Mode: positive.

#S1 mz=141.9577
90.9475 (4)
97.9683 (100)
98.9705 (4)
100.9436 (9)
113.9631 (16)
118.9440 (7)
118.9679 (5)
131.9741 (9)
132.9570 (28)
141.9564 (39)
Likely inorganic or metal-containing ion. tR 14.2 min.

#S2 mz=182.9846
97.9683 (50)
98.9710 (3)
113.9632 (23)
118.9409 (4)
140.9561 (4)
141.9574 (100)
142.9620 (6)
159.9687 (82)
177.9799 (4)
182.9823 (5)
Likely inorganic or metal-containing ion. tR 14.2 min.

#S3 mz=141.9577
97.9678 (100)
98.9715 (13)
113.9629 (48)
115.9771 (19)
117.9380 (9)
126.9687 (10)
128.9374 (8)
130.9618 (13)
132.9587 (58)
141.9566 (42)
Likely inorganic or metal-containing ion. tR 14.2 min.

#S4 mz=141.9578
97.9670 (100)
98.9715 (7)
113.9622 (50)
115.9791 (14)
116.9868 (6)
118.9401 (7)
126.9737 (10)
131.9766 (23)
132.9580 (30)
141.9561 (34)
Likely inorganic or metal-containing ion. tR 14.2 min.

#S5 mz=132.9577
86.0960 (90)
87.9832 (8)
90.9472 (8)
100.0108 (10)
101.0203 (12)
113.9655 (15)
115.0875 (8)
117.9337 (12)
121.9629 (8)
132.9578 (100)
Reads as iron adduct ion (FeC2H5O3+). This scan alone may not settle the call. tR 14.2 min.

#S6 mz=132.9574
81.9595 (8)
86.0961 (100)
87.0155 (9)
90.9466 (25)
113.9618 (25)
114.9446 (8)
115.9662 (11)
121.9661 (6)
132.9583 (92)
Reads as iron adduct ion (FeC2H5O3+). tR 14.3 min.

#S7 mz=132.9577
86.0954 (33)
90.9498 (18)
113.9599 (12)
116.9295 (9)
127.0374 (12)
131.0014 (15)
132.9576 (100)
Reads as iron adduct ion (FeC2H5O3+). This scan alone may not settle the call. tR 14.3 min.

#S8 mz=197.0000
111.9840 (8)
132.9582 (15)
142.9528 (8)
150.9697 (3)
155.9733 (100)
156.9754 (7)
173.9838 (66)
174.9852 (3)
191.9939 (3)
Likely inorganic or metal-containing ion. tR 14.4 min.

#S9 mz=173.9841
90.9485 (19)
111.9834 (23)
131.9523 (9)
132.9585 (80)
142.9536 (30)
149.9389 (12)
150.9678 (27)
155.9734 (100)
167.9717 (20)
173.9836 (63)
Likely inorganic or metal-containing ion. tR 14.4 min.

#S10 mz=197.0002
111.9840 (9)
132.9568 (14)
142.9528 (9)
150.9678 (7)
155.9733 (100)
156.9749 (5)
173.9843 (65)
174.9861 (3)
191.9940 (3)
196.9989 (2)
Likely inorganic or metal-containing ion. tR 14.4 min.

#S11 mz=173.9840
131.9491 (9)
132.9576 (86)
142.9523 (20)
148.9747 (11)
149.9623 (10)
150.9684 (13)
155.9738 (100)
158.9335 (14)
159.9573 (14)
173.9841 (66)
Likely inorganic or metal-containing ion. This scan alone may not settle the call. tR 14.4 min.

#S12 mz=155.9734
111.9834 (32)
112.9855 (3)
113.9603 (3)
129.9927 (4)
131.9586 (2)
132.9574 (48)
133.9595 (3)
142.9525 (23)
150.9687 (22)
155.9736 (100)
Likely inorganic or metal-containing ion. tR 14.4 min.

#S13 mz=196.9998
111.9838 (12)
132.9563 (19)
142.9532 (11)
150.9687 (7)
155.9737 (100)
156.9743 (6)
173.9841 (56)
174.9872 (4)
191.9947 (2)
Likely inorganic or metal-containing ion. tR 14.4 min.

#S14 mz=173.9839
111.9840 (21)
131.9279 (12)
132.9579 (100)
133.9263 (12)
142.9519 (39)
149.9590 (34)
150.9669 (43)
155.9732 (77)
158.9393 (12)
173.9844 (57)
Likely inorganic or metal-containing ion. tR 14.4 min.

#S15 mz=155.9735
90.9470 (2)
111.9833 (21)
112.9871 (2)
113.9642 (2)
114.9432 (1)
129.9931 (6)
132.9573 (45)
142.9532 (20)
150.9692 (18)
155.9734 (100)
Likely inorganic or metal-containing ion. tR 14.5 min.

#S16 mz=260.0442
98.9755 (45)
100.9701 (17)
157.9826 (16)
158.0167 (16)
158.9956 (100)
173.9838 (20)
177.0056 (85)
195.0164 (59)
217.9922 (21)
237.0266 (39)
Reads as calcium adduct ion (CaC8H14NO6+). This scan alone may not settle the call. tR 14.5 min.

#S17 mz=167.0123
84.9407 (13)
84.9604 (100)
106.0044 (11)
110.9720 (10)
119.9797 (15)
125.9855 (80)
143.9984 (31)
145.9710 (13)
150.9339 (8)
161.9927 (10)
Reads as calcium adduct ion (CaC5H7N2O2+). tR 14.6 min.

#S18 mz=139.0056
97.9884 (12)
98.9757 (100) H3O4S+ (C3H4 lost)
99.9489 (14)
116.9686 (10)
116.9854 (45)
120.9961 (19) C3H5O3S+ (H2O lost)
125.9531 (10)
126.9729 (10)
134.9966 (19)
139.0056 (46) precursor
Tentative composition C3H7O4S+. This scan alone may not settle the call. tR 14.6 min.
Chance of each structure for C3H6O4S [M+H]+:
  6% 4-methyl-1,3,2-dioxathiolane 2,2-dioxide, CC1COS(=O)(=O)O1
  6% 1,3,2-dioxathiane 2,2-dioxide, O=S1(=O)OCCCO1
  88% something else

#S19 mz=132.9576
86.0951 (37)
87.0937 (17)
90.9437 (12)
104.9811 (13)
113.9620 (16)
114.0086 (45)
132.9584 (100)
Reads as iron adduct ion (FeC2H5O3+). This scan alone may not settle the call. tR 14.6 min.

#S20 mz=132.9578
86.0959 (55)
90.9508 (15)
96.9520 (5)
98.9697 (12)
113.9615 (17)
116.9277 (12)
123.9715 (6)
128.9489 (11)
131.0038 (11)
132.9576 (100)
Reads as iron adduct ion (FeC2H5O3+). tR 14.6 min.

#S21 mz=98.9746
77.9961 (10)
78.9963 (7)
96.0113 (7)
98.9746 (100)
Tentative composition H3O4S+. May be an in-source fragment. tR 14.6 min.

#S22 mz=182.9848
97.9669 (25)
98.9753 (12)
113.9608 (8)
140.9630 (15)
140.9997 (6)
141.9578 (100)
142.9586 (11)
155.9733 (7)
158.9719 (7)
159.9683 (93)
Likely inorganic or metal-containing ion. tR 14.7 min.

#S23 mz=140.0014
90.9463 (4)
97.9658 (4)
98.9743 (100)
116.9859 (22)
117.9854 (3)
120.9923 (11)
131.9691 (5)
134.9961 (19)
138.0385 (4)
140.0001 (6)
Likely inorganic or metal-containing ion. tR 14.7 min.

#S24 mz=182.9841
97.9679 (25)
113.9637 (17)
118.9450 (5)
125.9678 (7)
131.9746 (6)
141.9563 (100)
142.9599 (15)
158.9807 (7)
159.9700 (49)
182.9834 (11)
Likely inorganic or metal-containing ion. tR 14.7 min.

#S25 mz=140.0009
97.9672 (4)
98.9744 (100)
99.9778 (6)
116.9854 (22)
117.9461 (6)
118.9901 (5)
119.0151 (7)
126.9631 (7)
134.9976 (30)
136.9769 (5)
Likely inorganic or metal-containing ion. tR 14.7 min.

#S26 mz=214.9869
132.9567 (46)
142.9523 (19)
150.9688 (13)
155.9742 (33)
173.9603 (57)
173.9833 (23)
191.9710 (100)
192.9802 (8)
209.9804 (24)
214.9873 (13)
Likely inorganic or metal-containing ion. tR 14.7 min.

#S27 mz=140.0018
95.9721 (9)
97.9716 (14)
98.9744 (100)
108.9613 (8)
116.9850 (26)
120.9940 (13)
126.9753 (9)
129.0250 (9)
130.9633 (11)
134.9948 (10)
Likely inorganic or metal-containing ion. tR 14.7 min.

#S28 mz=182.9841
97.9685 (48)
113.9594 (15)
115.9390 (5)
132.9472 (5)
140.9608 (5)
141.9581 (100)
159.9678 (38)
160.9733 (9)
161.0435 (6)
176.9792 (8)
Likely inorganic or metal-containing ion. tR 14.7 min.

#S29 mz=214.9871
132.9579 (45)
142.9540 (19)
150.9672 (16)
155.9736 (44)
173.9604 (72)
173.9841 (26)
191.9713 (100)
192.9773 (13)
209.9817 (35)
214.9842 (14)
Likely inorganic or metal-containing ion. tR 14.7 min.

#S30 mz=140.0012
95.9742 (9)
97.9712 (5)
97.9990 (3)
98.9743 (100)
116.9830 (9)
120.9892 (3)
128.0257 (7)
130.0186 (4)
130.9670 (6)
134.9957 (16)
Likely inorganic or metal-containing ion. tR 14.8 min.

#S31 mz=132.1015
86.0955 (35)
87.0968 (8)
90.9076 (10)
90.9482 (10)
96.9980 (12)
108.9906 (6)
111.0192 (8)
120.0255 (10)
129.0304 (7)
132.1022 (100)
Likely formula C6H13NO2 ([M+H]+, ion C6H14NO2+). tR 14.8 min.

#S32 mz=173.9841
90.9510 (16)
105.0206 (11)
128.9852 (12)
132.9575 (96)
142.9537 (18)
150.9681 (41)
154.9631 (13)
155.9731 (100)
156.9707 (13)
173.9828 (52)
Likely inorganic or metal-containing ion. tR 14.9 min.

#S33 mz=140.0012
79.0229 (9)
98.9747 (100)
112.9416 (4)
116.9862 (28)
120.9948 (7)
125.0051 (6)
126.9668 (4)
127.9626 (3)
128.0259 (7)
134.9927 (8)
Likely inorganic or metal-containing ion. tR 14.9 min.

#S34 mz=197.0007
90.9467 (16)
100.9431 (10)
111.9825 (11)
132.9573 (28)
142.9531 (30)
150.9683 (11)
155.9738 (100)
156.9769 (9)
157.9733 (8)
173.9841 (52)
Likely inorganic or metal-containing ion. tR 14.9 min.

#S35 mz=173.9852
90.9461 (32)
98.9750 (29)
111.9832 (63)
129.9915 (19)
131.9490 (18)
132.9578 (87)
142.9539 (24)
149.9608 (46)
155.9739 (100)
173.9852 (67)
Tentative composition C5H4NO4S+. tR 15.0 min.

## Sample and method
Species: Mus musculus
Acquired on: maXis
Dataset: CalTech murine model autism study
